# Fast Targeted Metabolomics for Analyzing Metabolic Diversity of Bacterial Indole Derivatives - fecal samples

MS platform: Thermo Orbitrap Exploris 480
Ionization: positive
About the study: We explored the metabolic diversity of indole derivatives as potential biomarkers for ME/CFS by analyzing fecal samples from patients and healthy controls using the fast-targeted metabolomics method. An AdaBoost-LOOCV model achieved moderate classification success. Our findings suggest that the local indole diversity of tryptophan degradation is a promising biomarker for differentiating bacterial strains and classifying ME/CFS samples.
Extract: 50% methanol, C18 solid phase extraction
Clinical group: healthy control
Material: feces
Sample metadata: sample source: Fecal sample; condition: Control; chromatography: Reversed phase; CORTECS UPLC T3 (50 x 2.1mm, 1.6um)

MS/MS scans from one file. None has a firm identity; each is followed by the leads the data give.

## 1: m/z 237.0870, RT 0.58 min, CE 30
++++, 50-100%: 237.0867 [C11H13N2O4+ (precursor)] | +++, 15-50%: 81.0339 [C5H5O+]	84.0809 [C5H10N+]	87.0442 [C4H7O2+]	175.0084	191.0456 [C9H7N2O3+]	191.0707	191.0821 [C10H11N2O2+]	192.1016	193.0730	219.0654	219.1142 | ++, 4-15%: 111.0444 [C6H7O2+]	127.0869
Assignment: Ion formula probably C11H13N2O4+. This spectrum alone may not be enough to confirm it.

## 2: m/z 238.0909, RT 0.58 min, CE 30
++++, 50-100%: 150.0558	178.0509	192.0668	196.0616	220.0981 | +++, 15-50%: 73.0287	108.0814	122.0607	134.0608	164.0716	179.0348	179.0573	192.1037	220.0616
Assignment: By mass alone: 122.0607 C7H8NO+, 108.0814 C7H10N+, 73.0287 C3H5O2+. No formula scored well. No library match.

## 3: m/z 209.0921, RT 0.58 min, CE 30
++++, 50-100%: 209.0927 [C10H13N2O3+ (precursor)] | +++, 15-50%: 109.0766 [C6H9N2+]	186.0621	191.0824 [C10H11N2O2+] | ++, 4-15%: 70.0655 [C4H8N+]	101.0603 [C5H9O2+]	123.0640	123.0923 [C7H11N2+]	137.1082 [C8H13N2+]	139.0509 [C6H7N2O2+]	163.0763	164.0714 [C9H10NO2+]	168.0515	181.0977 [C9H13N2O2+]
Assignment: Ion C10H13N2O3+, likely [M+H]+ of C10H12N2O3; structure open.

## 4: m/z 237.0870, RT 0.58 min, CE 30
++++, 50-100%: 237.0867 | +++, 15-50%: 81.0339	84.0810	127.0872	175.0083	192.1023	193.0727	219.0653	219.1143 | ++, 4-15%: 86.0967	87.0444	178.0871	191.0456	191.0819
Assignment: Precursor loses CH2O2 to 191.0819, C2H6O to 191.0456. By mass alone: 127.0872 C6H11N2O+, 87.0444 C4H7O2+, 84.0810 C5H10N+, 81.0339 C5H5O+. Commonly read as 84.0810 (lysine or pipecolate immonium), though other structures fit. No formula scored well. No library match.

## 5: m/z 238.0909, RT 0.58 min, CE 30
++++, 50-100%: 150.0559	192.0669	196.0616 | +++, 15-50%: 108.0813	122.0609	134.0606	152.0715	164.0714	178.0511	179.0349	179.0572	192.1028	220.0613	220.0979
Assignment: By mass alone: 152.0715 C8H10NO2+, 122.0609 C7H8NO+, 108.0813 C7H10N+. No formula scored well. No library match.

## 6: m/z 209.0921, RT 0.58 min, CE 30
++++, 50-100%: 209.0933 [C10H13N2O3+ (precursor)] | +++, 15-50%: 109.0767 [C6H9N2+]	168.0517	186.0623	191.0826 [C10H11N2O2+] | ++, 4-15%: 70.0655 [C4H8N+]	101.0604 [C5H9O2+]	122.0607 [C7H8NO+]	123.0640	123.0924 [C7H11N2+]	149.0606 [C9H9O2+]	164.0718 [C9H10NO2+]	181.0980 [C9H13N2O2+]	191.0715
Assignment: Ion C10H13N2O3+, likely [M+H]+ of C10H12N2O3; structure open.

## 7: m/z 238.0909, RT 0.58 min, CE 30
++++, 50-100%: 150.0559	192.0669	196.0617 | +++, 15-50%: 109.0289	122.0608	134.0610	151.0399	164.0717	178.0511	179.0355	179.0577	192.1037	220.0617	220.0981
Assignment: By mass alone: 122.0608 C7H8NO+, 109.0289 C6H5O2+. No formula scored well. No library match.

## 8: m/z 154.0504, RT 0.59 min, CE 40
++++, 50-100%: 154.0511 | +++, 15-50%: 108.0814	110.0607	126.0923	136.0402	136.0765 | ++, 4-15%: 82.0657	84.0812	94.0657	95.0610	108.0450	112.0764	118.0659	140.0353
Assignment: Ion C7H8NO3+, likely [M+H]+ of C7H7NO3; structure open.

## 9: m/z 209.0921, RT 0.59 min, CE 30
++++, 50-100%: 209.0933 [C10H13N2O3+ (precursor)] | +++, 15-50%: 109.0767 [C6H9N2+]	123.0640	123.0924 [C7H11N2+]	181.0981 [C9H13N2O2+]	186.0624	191.0825 [C10H11N2O2+] | ++, 4-15%: 70.0655 [C4H8N+]	87.0446 [C4H7O2+]	101.0604 [C5H9O2+]	121.0654 [C8H9O+]	122.0610 [C7H8NO+]	163.0765	168.0518
Assignment: Ion C10H13N2O3+, likely [M+H]+ of C10H12N2O3; structure open.

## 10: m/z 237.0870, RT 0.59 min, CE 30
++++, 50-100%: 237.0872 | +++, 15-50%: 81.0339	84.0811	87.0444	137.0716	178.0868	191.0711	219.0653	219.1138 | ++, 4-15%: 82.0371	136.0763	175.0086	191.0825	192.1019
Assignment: Precursor loses CH2O2 to 191.0825. By mass alone: 137.0716 C7H9N2O+, 136.0763 C8H10NO+, 87.0444 C4H7O2+, 84.0811 C5H10N+, 81.0339 C5H5O+. Commonly read as 136.0763 (tyrosine immonium), 84.0811 (lysine or pipecolate immonium), though other structures fit. No formula scored well. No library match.

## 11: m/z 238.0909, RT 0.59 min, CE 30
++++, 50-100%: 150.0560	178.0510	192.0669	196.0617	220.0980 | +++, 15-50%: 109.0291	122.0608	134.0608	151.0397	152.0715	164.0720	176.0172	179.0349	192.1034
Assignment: By mass alone: 152.0715 C8H10NO2+, 122.0608 C7H8NO+, 109.0291 C6H5O2+. No formula scored well. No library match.

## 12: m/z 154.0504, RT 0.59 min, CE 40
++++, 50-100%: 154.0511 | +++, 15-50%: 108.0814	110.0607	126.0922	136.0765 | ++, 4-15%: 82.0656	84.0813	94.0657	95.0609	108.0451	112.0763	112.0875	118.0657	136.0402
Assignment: Ion C7H8NO3+, likely [M+H]+ of C7H7NO3; structure open.

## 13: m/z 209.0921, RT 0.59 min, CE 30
++++, 50-100%: 209.0932 [C10H13N2O3+ (precursor)] | +++, 15-50%: 70.0656 [C4H8N+]	87.0446 [C4H7O2+]	109.0767 [C6H9N2+]	123.0640	123.0924 [C7H11N2+]	181.0981 [C9H13N2O2+]	186.0624	191.0825 [C10H11N2O2+] | ++, 4-15%: 101.0602 [C5H9O2+]	122.0607 [C7H8NO+]	168.0519	191.0714	191.1190
Assignment: Ion C10H13N2O3+, likely [M+H]+ of C10H12N2O3; structure open.

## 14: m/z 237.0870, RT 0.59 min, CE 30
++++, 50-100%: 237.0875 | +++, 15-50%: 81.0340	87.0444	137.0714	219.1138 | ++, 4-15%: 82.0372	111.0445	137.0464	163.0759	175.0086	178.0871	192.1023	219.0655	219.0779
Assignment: Precursor loses H2O to 219.0779. By mass alone: 137.0714 C7H9N2O+, 111.0445 C6H7O2+, 87.0444 C4H7O2+, 81.0340 C5H5O+. No formula scored well. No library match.

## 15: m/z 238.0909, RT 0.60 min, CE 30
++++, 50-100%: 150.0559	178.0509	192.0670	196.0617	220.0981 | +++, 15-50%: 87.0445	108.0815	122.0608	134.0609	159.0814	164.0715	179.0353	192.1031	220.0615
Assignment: By mass alone: 122.0608 C7H8NO+, 108.0815 C7H10N+, 87.0445 C4H7O2+. No formula scored well. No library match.

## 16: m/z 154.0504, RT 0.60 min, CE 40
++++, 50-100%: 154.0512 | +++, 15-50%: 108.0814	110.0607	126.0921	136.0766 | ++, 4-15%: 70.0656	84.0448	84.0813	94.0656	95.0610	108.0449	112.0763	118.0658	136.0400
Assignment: Ion C7H8NO3+, likely [M+H]+ of C7H7NO3; structure open.

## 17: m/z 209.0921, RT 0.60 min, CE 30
++++, 50-100%: 209.0933 [C10H13N2O3+ (precursor)] | +++, 15-50%: 70.0656 [C4H8N+]	87.0446 [C4H7O2+]	109.0768 [C6H9N2+]	123.0641	123.0925 [C7H11N2+]	181.0983 [C9H13N2O2+]	186.0623	191.0827 [C10H11N2O2+] | ++, 4-15%: 101.0604 [C5H9O2+]	122.0607 [C7H8NO+]	149.0604 [C9H9O2+]	168.0515	191.0717
Assignment: Ion C10H13N2O3+, likely [M+H]+ of C10H12N2O3; structure open.

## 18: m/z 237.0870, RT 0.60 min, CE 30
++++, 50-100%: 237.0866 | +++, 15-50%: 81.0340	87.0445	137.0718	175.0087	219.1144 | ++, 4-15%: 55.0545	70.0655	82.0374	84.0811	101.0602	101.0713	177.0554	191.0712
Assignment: By mass alone: 137.0718 C7H9N2O+, 101.0713 C4H9N2O+, 101.0602 C5H9O2+, 87.0445 C4H7O2+, 84.0811 C5H10N+, 81.0340 C5H5O+, 70.0655 C4H8N+, 55.0545 C4H7+. Commonly read as 84.0811 (lysine or pipecolate immonium), 70.0655 (proline immonium), though other structures fit. No formula scored well. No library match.

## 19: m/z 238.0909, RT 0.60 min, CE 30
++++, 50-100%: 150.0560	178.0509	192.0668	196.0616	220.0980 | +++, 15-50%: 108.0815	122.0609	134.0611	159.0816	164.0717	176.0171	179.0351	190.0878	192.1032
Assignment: Precursor loses CH4S to 190.0878. By mass alone: 122.0609 C7H8NO+, 108.0815 C7H10N+. No formula scored well. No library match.

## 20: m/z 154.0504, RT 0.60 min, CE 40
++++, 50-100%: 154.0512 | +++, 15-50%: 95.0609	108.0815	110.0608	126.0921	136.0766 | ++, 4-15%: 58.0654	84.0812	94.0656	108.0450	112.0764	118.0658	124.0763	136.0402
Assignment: Ion C7H8NO3+, likely [M+H]+ of C7H7NO3; structure open.

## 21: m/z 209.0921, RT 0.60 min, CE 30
++++, 50-100%: 87.0446 [C4H7O2+]	123.0925 [C7H11N2+]	209.0934 [C10H13N2O3+ (precursor)] | +++, 15-50%: 109.0767 [C6H9N2+]	123.0642	181.0983 [C9H13N2O2+]	186.0624	191.0825 [C10H11N2O2+] | ++, 4-15%: 70.0656 [C4H8N+]	101.0603 [C5H9O2+]	122.0608 [C7H8NO+]	163.0767	163.0873 [C9H11N2O+]	191.0714
Assignment: Ion C10H13N2O3+, likely [M+H]+ of C10H12N2O3; structure open.

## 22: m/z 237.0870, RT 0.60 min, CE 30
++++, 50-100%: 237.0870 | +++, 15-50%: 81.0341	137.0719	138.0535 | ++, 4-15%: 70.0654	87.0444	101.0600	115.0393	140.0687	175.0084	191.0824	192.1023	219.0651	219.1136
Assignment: Precursor loses CH2O2 to 191.0824. By mass alone: 137.0719 C7H9N2O+, 115.0393 C5H7O3+, 101.0600 C5H9O2+, 87.0444 C4H7O2+, 81.0341 C5H5O+, 70.0654 C4H8N+. Commonly read as 70.0654 (proline immonium), though other structures fit. No formula scored well. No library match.

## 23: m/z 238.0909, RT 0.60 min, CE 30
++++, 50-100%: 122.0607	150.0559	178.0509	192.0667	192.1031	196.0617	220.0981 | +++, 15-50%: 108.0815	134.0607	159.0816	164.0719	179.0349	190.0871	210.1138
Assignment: Precursor loses CH4S to 190.0871. By mass alone: 122.0607 C7H8NO+, 108.0815 C7H10N+. No formula scored well. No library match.

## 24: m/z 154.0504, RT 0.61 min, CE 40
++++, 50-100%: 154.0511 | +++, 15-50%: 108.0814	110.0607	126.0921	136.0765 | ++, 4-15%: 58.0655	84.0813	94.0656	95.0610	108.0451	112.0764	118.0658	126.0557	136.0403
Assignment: Ion C7H8NO3+, likely [M+H]+ of C7H7NO3; structure open.

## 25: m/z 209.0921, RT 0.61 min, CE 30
++++, 50-100%: 87.0446 [C4H7O2+]	123.0924 [C7H11N2+]	209.0931 [C10H13N2O3+ (precursor)] | +++, 15-50%: 70.0656 [C4H8N+]	109.0767 [C6H9N2+]	123.0640	181.0982 [C9H13N2O2+]	186.0622	191.0823 [C10H11N2O2+] | ++, 4-15%: 101.0602 [C5H9O2+]	122.0609 [C7H8NO+]	132.0485	163.0764	191.0713
Assignment: Ion C10H13N2O3+, likely [M+H]+ of C10H12N2O3; structure open.

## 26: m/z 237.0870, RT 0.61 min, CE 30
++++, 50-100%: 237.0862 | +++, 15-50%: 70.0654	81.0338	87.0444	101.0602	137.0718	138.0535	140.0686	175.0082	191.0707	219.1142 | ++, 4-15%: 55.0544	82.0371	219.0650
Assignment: By mass alone: 137.0718 C7H9N2O+, 101.0602 C5H9O2+, 87.0444 C4H7O2+, 81.0338 C5H5O+, 70.0654 C4H8N+, 55.0544 C4H7+. Commonly read as 70.0654 (proline immonium), though other structures fit. No formula scored well. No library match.

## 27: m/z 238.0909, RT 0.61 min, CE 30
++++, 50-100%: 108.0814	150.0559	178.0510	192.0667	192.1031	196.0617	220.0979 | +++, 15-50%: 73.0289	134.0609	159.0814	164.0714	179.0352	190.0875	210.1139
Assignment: Precursor loses CH4S to 190.0875. By mass alone: 108.0814 C7H10N+, 73.0289 C3H5O2+. No formula scored well. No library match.

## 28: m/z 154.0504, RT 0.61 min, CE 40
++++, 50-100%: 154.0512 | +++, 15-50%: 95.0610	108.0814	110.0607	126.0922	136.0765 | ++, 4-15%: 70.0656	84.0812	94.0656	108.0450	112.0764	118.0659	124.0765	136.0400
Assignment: Ion C7H8NO3+, likely [M+H]+ of C7H7NO3; structure open.

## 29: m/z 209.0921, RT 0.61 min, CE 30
++++, 50-100%: 87.0445 [C4H7O2+]	123.0924 [C7H11N2+]	209.0932 [C10H13N2O3+ (precursor)] | +++, 15-50%: 109.0766 [C6H9N2+]	123.0640	132.0485	181.0982 [C9H13N2O2+]	191.0826 [C10H11N2O2+] | ++, 4-15%: 70.0655 [C4H8N+]	101.0604 [C5H9O2+]	121.0656 [C8H9O+]	163.0766	186.0622	191.0714
Assignment: Ion C10H13N2O3+, likely [M+H]+ of C10H12N2O3; structure open.
